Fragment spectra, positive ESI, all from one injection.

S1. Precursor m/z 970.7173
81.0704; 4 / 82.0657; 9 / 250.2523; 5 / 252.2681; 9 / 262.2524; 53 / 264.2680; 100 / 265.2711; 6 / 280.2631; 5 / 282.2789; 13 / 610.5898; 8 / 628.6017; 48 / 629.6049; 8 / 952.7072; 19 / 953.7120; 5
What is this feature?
The ion is C54H100NO13+. RT 920 s.

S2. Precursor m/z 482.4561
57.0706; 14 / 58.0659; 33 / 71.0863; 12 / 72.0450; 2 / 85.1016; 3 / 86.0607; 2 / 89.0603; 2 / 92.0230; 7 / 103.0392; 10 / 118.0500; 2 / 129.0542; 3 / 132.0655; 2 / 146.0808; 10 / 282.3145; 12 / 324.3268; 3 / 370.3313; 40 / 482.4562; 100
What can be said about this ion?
Fragments with one fitting formula: 132.0655 C5H10NO3+, 118.0500 C4H8NO3+, 103.0392 C4H7O3+, 86.0607 C4H8NO+, 85.1016 C6H13+, 72.0450 C3H6NO+, 71.0863 C5H11+. No confident formula. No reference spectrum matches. RT 921 s.

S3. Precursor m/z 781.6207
57.0706; 10 <C4H9+> / 69.0706; 4 <C5H9+> / 71.0735; 8 / 71.0862; 10 <C5H11+> / 83.0861; 4 <C6H11+> / 85.1017; 7 <C6H13+> / 86.0969; 64 <C5H12N+> / 92.0199; 6 / 124.9998; 5 / 146.9816; 54 <C2H5NaO4P+> / 184.0731; 60 / 558.5651; 4 / 598.5522; 91 / 599.5567; 13 / 639.5701; 10 / 640.5722; 8 / 722.5441; 40 / 723.5485; 7 / 781.6182; 100 <C43H87N2NaO6P+ (precursor)>
Best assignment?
Tentative composition C43H87N2NaO6P+. Confidence 0.75. RT 922 s.

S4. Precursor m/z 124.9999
98.9846; 81 <H4O4P+ (C2H2 lost)> / 124.9999; 100 <C2H6O4P+ (precursor)>
Identity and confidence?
Tentative composition C2H6O4P+. May be an in-source fragment. Confidence 0.74. RT 925 s.

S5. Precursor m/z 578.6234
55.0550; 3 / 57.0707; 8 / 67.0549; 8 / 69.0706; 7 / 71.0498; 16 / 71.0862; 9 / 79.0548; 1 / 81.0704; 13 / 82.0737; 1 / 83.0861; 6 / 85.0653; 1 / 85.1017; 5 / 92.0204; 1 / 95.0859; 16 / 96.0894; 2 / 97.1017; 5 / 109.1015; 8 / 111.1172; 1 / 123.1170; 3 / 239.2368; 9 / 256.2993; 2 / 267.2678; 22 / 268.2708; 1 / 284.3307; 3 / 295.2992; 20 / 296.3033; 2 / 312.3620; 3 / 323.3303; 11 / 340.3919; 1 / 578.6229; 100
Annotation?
Fragments with one fitting formula: 123.1170 C9H15+, 111.1172 C8H15+, 109.1015 C8H13+, 97.1017 C7H13+, 95.0859 C7H11+, 85.1017 C6H13+, 85.0653 C5H9O+, 83.0861 C6H11+, 81.0704 C6H9+, 71.0862 C5H11+, 71.0498 C4H7O+, 69.0706 C5H9+, 67.0549 C5H7+. No confident formula. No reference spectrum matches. RT 928 s.

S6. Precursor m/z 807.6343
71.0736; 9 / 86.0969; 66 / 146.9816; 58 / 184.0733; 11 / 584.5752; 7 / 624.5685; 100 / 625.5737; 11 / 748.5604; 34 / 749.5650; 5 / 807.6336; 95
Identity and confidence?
The ion is C45H89N2NaO6P+. RT 929 s.

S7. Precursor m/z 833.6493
67.0550; 3 <C5H7+> / 71.0737; 8 / 86.0969; 62 <C5H12N+> / 116.9682; 6 / 146.9816; 54 <C2H5NaO4P+> / 184.0732; 15 / 195.0359; 6 / 237.0827; 7 / 610.5930; 7 / 650.5842; 84 / 651.5876; 14 / 774.5773; 32 <C44H82NNaO6P+ (C3H9N lost)> / 775.5786; 6 / 833.6500; 100 <C47H91N2NaO6P+ (precursor)>
What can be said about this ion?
The ion is C47H91N2NaO6P+. Likely class: Sphingolipids. Confidence 0.99. RT 930 s.

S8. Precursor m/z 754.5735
55.0550; 4 <C4H7+> / 57.0342; 4 <C3H5O+> / 57.0707; 6 <C4H9+> / 67.0549; 25 <C5H7+> / 69.0706; 12 <C5H9+> / 71.0862; 6 <C5H11+> / 79.0549; 13 <C6H7+> / 81.0704; 28 <C6H9+> / 83.0860; 11 <C6H11+> / 91.0546; 7 <C7H7+> / 93.0703; 21 <C7H9+> / 95.0859; 26 <C7H11+> / 97.0654; 5 <C6H9O+> / 97.1016; 6 <C7H13+> / 105.0700; 7 <C8H9+> / 107.0858; 12 <C8H11+> / 109.1015; 10 <C8H13+> / 119.0855; 5 <C9H11+> / 121.1011; 10 <C9H13+> / 123.1168; 5 <C9H15+> / 133.1010; 4 <C10H13+> / 135.1170; 9 <C10H15+> / 161.1324; 4 <C12H17+> / 294.3147; 11 / 363.2887; 100 / 364.2941; 6 / 369.3490; 6 / 392.2916; 40 / 613.5558; 10 <C41H73O3+> / 754.5810; 5 <C43H81NO7P+ (precursor)>
What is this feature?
The ion is C43H81NO7P+. Likely class: Glycerophospholipids. Confidence 0.99. RT 930 s.

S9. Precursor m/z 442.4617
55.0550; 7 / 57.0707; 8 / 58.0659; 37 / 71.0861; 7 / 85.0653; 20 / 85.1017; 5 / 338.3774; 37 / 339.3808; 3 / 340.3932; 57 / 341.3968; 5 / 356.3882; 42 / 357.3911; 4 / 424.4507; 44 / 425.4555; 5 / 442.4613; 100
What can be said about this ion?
The ion is C28H60NO2+. RT 930 s.

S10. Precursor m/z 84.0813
53.0029; 30 / 55.0550; 100 <C4H7+ (CH3N lost)> / 56.0582; 8 / 84.0814; 37 <C5H10N+ (precursor)>
Best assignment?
Tentative composition C5H10N+. Confidence 0.85. RT 932 s.

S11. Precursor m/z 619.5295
55.0550; 14 <C4H7+> / 57.0343; 7 <C3H5O+> / 57.0707; 13 <C4H9+> / 67.0549; 54 <C5H7+> / 69.0706; 54 <C5H9+> / 71.0862; 12 <C5H11+> / 79.0549; 18 <C6H7+> / 81.0704; 82 <C6H9+> / 83.0861; 46 <C6H11+> / 91.0547; 12 <C7H7+> / 93.0703; 30 <C7H9+> / 95.0859; 81 <C7H11+> / 97.0652; 7 <C6H9O+> / 97.1016; 33 <C7H13+> / 105.0702; 13 <C8H9+> / 107.0858; 23 <C8H11+> / 109.1015; 42 <C8H13+> / 111.1170; 10 <C8H15+> / 119.0857; 14 <C9H11+> / 121.1012; 30 <C9H13+> / 123.1168; 21 <C9H15+> / 131.0856; 7 <C10H11+> / 133.1011; 14 <C10H13+> / 135.1167; 22 <C10H15+> / 137.1322; 8 <C10H17+> / 145.1011; 9 <C11H13+> / 147.1167; 10 <C11H15+> / 149.1322; 12 <C11H17+> / 161.1320; 9 <C12H17+> / 337.2732; 23 / 339.2888; 27 / 527.4817; 20 / 545.4951; 8 <C36H65O3+ (C3H6O2 lost)> / 601.5186; 83 / 602.5216; 14 / 619.5292; 100 <C39H71O5+ (precursor)>
What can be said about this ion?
Tentative composition C39H71O5+. Confidence 0.82. RT 932 s.

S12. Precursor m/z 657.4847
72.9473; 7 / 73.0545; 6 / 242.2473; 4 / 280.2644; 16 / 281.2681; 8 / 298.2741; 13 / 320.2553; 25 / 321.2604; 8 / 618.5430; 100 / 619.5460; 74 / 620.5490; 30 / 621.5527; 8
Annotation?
Tentative composition C39H70KO5+. This ion alone may not settle the call. RT 932 s.

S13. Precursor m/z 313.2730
55.0549; 6 <C4H7+> / 57.0344; 11 <C3H5O+> / 57.0707; 31 <C4H9+> / 67.0548; 7 <C5H7+> / 69.0705; 9 <C5H9+> / 71.0862; 34 <C5H11+> / 81.0704; 15 <C6H9+> / 83.0862; 10 <C6H11+> / 85.1018; 22 <C6H13+> / 89.0603; 2 / 95.0860; 19 <C7H11+> / 97.1015; 7 <C7H13+> / 109.1018; 10 <C8H13+> / 123.1169; 5 <C9H15+> / 239.2362; 2 / 257.2473; 5 <C16H33O2+ (C3H4O lost)> / 271.2261; 2 / 313.2733; 100 <C19H37O3+ (precursor)>
What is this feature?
Likely the lipid MG 16:0 (C19H38O4, [M+H-H2O]+). Confidence 0.84. RT 933 s.

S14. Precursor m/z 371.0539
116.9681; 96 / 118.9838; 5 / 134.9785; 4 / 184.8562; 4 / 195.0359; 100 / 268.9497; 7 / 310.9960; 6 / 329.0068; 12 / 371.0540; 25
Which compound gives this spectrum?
Reads as metal adduct ion. Confidence 0.78. RT 934 s.

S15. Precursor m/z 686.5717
55.0550; 5 <C4H7+> / 57.0343; 4 <C3H5O+> / 57.0707; 4 <C4H9+> / 67.0549; 17 <C5H7+> / 69.0706; 18 <C5H9+> / 71.0862; 5 <C5H11+> / 79.0548; 10 <C6H7+> / 81.0705; 19 <C6H9+> / 83.0860; 15 <C6H11+> / 91.0542; 8 <C7H7+> / 93.0703; 14 <C7H9+> / 95.0860; 21 <C7H11+> / 97.1016; 10 <C7H13+> / 105.0701; 7 <C8H9+> / 107.0857; 8 <C8H11+> / 109.1015; 9 <C8H13+> / 117.0700; 4 <C9H9+> / 119.0857; 5 <C9H11+> / 121.1012; 12 <C9H13+> / 131.0856; 7 <C10H11+> / 133.1013; 5 <C10H13+> / 135.1168; 8 <C10H15+> / 145.1010; 5 <C11H13+> / 295.2417; 8 / 313.2520; 11 / 339.2890; 100 / 340.2925; 8 / 387.2891; 12 / 651.5323; 6
Identity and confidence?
The ion is C43H76NO5+. Likely class: Glycerolipids. Confidence 0.98. RT 935 s.

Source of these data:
Source: Homo sapiens
MS platform: Q-Exactive MS
Study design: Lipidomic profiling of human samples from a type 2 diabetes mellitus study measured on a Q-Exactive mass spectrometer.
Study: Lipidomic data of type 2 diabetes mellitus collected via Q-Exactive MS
